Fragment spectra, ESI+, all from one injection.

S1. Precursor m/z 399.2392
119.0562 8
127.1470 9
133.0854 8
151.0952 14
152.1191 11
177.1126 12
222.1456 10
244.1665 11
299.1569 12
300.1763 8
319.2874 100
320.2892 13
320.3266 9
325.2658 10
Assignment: Tentatively 2-[2-(2-dodecoxyethoxy)ethoxy]ethyl hydrogen sulfate, CCCCCCCCCCCCOCCOCCOCCOS(=O)(=O)O or a related isomer (C18H38O7S, [M+H]+). Class: Organic sulfuric acids and derivatives. This scan alone may not settle the call. Observed at 372 s.
Peaks: 127.1470: C9H19+; 133.0854: C6H13O3+; 151.0952: C6H15O4+; 177.1126: C8H17O4+; 319.2874: C18H39O4+ (loss of SO3)
Ranked candidates for C18H38O7S [M+H]+: 2-[2-(2-dodecoxyethoxy)ethoxy]ethyl hydrogen sulfate, CCCCCCCCCCCCOCCOCCOCCOS(=O)(=O)O: 0.59; something else: 0.41

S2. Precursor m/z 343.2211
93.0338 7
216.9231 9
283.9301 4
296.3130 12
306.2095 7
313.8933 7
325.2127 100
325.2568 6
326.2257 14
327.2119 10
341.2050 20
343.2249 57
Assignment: Ion formula probably C20H32NaO3+. This scan alone may not settle the call. Observed at 371 s.
Peaks: 93.0338: C6H5O+; 325.2127: C20H30NaO2+ (loss of H2O); 343.2249: precursor

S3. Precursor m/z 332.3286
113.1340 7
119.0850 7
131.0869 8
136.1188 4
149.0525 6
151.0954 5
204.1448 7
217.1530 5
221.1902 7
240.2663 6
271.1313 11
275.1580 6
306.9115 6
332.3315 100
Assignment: Ion formula probably C23H42N+. This scan alone may not settle the call. Observed at 371 s.

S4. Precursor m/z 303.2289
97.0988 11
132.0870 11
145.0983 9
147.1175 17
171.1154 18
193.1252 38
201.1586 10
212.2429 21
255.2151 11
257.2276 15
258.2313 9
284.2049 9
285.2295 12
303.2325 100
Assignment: Ion formula C20H31O2+; adduct and structure open. This scan alone may not settle the call. Observed at 369 s.

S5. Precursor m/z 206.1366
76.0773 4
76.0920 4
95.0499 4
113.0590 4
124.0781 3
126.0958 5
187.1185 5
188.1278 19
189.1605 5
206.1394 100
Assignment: Tentatively Dexpanthenol, CC(C)(CO)C(O)C(=O)NCCCO (C9H19NO4, [M+H]+). Observed at 371 s.
Peaks: 76.0773: C3H10NO+; 95.0499: C6H7O+; 113.0590: C6H9O2+ (loss of C3H11NO2); 188.1278: C9H18NO3+ (loss of H2O); 206.1394: precursor
Ranked candidates for C9H19NO4 [M+H]+: Dexpanthenol, CC(C)(CO)C(O)C(=O)NCCCO: 0.56; something else: 0.44

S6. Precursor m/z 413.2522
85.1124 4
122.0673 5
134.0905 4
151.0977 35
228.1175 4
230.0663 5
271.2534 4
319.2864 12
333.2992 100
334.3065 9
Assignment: Tentatively 2-[2-(2-tridecoxyethoxy)ethoxy]ethyl hydrogen sulfate, CCCCCCCCCCCCCOCCOCCOCCOS(=O)(=O)O or a related isomer (C19H40O7S, [M+H]+). This scan alone may not settle the call. Observed at 370 s.
Peaks: 151.0977: C6H15O4+; 319.2864: C18H39O4+ (loss of CH2O3S); 333.2992: C19H41O4+ (loss of SO3)
Ranked candidates for C19H40O7S [M+H]+: 2-[2-(2-tridecoxyethoxy)ethoxy]ethyl hydrogen sulfate, CCCCCCCCCCCCCOCCOCCOCCOS(=O)(=O)O: 0.51; something else: 0.49

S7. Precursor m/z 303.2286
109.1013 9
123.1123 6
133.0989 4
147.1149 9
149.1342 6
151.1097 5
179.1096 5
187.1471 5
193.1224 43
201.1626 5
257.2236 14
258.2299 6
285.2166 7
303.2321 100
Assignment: Ion formula C18H32NaO2+; adduct and structure open. Another ion of the same compound would help confirm this. Observed at 370 s.
Peaks: 109.1013: C8H13+; 149.1342: C11H17+; 285.2166: C18H30NaO+ (loss of H2O); 303.2321: precursor

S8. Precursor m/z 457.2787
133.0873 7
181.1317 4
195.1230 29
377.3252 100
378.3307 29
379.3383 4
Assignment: Tentatively CCCCCCCCCCCCCOCCOCCOCCOCCOS(=O)(=O)O or a related isomer (C21H44O8S, [M+H]+). Class: Organic sulfuric acids and derivatives. This scan alone may not settle the call. Observed at 372 s.
Peaks: 133.0873: C6H13O3+; 195.1230: C8H19O5+; 377.3252: C21H45O5+ (loss of SO3)
Ranked candidates for C21H44O8S [M+H]+: CCCCCCCCCCCCCOCCOCCOCCOCCOS(=O)(=O)O: 0.55; something else: 0.45

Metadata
Acquired on: maXis
Preparation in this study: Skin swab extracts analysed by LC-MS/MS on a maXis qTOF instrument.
Run type: pooled QC
Study: skin swabs
